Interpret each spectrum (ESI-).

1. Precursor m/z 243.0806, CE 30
126.056:4 198.113:5 201.071:14[C16H9- (C2H2O lost)] 202.079:100 203.087:44
Call: Ion formula probably C18H11O-. Estimated probability 0.52. The spectrum may be mixed. RT = 507 s

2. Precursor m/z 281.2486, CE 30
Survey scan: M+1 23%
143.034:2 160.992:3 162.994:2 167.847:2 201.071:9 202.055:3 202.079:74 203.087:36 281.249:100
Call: Ion formula probably C18H33O2-. RT = 508 s

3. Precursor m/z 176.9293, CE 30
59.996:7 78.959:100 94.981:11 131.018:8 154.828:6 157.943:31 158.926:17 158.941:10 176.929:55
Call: Likely inorganic or metal-containing ion. Estimated probability 0.80. The spectrum may be mixed. RT = 509 s

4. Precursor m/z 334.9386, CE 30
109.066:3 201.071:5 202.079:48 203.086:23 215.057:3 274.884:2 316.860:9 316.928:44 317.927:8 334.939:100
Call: Mass differences fit H2O to 316.928. Low-mass fragments fit 109.066 C7H9O-. RT = 509 s

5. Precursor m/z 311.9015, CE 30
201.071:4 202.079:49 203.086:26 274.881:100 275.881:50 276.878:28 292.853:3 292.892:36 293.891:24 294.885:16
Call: Likely inorganic or metal-containing ion. Estimated probability 0.80. The spectrum may be mixed. RT = 510 s

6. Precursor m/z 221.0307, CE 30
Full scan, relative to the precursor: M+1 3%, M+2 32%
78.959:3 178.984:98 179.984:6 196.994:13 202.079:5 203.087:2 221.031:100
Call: Mass differences fit C3H6 to 178.984. Candidate ion formulas, none certain: C7H9O8- (5% of fragment height). RT = 510 s

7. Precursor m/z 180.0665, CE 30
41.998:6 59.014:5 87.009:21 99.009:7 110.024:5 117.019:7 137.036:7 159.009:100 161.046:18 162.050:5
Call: Low-mass fragments fit 99.009 C4H3O3-, 87.009 C3H3O3-, 59.014 C2H3O2-. RT = 512 s

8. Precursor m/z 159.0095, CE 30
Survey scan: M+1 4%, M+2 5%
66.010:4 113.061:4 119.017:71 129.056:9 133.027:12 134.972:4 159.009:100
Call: No confident match or formula. RT = 512 s

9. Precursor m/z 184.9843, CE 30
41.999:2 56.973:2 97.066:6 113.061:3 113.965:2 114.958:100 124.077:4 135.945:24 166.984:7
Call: Likely inorganic or metal-containing ion. Estimated probability 0.80. The spectrum may be mixed. RT = 515 s

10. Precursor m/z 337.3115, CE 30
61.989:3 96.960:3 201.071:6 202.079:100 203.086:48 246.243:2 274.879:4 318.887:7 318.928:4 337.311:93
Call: Ion formula C22H41O2-; adduct and structure open. Some main peaks are unassigned, so the spectrum may be mixed. The spectrum may be mixed. RT = 517 s

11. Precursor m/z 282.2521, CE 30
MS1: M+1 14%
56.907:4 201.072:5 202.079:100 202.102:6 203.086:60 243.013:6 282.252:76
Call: Ion formula C18H33O2-; adduct and structure open. What was isolated is the M+1 isotope of that ion. RT = 523 s

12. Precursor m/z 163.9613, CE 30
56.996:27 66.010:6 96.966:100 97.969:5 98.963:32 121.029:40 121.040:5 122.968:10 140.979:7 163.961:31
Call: Likely inorganic or metal-containing ion. Estimated probability 0.80. RT = 524 s

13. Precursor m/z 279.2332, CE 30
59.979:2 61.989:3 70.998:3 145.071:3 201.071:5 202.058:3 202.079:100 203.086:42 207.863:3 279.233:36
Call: Ion formula probably C18H31O2-. Some main peaks are unassigned, so the spectrum may be mixed. The spectrum may be mixed. RT = 537 s

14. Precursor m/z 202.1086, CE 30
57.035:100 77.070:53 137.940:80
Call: Ion formula C9H16NO4-; adduct and structure open. The spectrum may be mixed. RT = 539 s

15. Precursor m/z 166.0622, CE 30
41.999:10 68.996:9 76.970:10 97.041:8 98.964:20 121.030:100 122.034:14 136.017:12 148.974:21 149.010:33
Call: Ion formula C7H8N3O2-; adduct and structure open. The spectrum may be mixed. RT = 540 s

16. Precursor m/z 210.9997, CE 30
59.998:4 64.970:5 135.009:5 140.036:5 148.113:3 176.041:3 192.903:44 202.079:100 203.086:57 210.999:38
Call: Ion C7H3N2O6-, likely [M-H]- of C7H4N2O6; structure open. Some main peaks are unassigned, so the spectrum may be mixed. The spectrum may be mixed. RT = 542 s

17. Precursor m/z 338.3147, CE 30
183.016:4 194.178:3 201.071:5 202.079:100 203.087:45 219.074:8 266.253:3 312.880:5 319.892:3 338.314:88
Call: Ion formula C22H41O2-; adduct and structure open. What was isolated is the M+1 isotope of that ion. RT = 543 s

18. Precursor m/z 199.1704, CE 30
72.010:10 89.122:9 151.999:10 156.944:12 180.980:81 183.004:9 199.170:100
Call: Ion formula probably C12H23O2-. The spectrum may be mixed. RT = 543 s

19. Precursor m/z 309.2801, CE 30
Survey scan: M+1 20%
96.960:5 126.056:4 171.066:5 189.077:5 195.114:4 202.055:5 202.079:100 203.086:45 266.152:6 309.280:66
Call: Ion C20H37O2-, likely [M-H]- of C20H38O2; structure open. Some main peaks are unassigned, so the spectrum may be mixed. RT = 544 s

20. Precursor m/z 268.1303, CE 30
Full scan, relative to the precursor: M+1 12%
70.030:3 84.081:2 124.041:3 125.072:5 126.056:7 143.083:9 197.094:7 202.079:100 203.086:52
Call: Low-mass fragments fit 143.083 C6H11N2O2-, 126.056 C6H8NO2-. RT = 545 s

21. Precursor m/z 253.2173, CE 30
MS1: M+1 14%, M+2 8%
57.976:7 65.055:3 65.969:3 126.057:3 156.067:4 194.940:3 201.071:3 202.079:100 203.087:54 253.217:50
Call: Ion C16H29O2-, likely [M-H]- of C16H30O2; structure open. Some main peaks are unassigned, so the spectrum may be mixed. RT = 546 s

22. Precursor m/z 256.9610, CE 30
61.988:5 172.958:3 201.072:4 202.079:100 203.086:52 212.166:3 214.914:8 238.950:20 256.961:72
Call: Likely inorganic or metal-containing ion. This scan alone may not settle the call. Estimated probability 0.78. The spectrum may be mixed. RT = 547 s

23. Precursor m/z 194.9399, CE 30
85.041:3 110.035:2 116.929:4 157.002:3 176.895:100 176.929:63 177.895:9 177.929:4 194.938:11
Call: Likely inorganic or metal-containing ion. Estimated probability 0.80. The spectrum may be mixed. RT = 549 s

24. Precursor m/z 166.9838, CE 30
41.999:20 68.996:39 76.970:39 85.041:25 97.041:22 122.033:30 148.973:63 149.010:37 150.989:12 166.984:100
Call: Mass differences fit H2O to 148.973. The spectrum may be mixed. RT = 550 s

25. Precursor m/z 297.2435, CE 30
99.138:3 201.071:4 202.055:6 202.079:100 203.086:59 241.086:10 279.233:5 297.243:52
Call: Ion formula C18H33O3-; adduct and structure open. The spectrum may be mixed. RT = 553 s

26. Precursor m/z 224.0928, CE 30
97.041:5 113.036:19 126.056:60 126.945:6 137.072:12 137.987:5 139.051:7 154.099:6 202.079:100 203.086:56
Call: Low-mass fragments fit 126.056 C6H8NO2-. The spectrum may be mixed. RT = 553 s

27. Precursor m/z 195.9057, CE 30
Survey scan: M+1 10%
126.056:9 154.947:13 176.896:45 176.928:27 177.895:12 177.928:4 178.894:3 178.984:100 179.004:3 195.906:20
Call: Likely inorganic or metal-containing ion. Estimated probability 0.80. RT = 553 s

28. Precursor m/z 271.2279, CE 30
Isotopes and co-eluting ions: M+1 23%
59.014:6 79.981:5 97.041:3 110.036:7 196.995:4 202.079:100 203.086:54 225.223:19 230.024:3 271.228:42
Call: Ion formula probably C16H31O3-. Some main peaks are unassigned, so the spectrum may be mixed. RT = 553 s

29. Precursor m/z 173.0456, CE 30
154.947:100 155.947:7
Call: Ion formula probably C7H9O5-. Some main peaks are unassigned, so the spectrum may be mixed. The spectrum may be mixed. RT = 554 s

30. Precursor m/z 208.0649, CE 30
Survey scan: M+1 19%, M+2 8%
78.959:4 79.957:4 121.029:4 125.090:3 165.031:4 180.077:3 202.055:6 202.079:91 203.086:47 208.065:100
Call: Ion formula probably C7H14NO4S-. Some main peaks are unassigned, so the spectrum may be mixed. RT = 556 s

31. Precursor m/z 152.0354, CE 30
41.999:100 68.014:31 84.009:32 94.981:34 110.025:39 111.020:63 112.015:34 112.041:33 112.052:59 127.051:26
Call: Mass differences fit C2H2O to 110.025. Low-mass fragments fit 112.041 C5H6NO2-, 111.020 C4H3N2O2-, 110.025 C5H4NO2-, 84.009 C3H2NO2-, 68.014 C3H2NO-. The spectrum may be mixed. RT = 563 s

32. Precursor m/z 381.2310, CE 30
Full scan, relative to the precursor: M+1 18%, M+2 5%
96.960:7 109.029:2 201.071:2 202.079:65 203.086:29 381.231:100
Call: Candidate ion formulas, none certain: C18H37O6S- (93% of fragment height). Top candidate: [M-H]- of C18H38O6S. RT = 564 s

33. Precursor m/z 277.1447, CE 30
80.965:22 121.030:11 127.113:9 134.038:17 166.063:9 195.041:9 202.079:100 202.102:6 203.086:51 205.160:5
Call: Ion formula C16H21O4-; adduct and structure open. The spectrum may be mixed. RT = 568 s

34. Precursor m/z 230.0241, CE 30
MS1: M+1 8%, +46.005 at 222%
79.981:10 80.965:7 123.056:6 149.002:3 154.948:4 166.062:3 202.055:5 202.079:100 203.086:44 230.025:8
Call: Ion formula C7H8N3O4S-; adduct and structure open. Some main peaks are unassigned, so the spectrum may be mixed. RT = 568 s

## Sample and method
MS platform: Thermo Orbitrap Exploris 120
Study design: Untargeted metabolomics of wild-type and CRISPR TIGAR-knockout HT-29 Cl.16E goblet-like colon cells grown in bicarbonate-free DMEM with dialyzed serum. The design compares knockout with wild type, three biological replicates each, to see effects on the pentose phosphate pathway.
Run type: pooled QC
Run details: material: Tumor cells; chromatography: HILIC; ACQUITY UPLC BEH Amide (150 x 2.1 mm, 1.7 μm)
Project: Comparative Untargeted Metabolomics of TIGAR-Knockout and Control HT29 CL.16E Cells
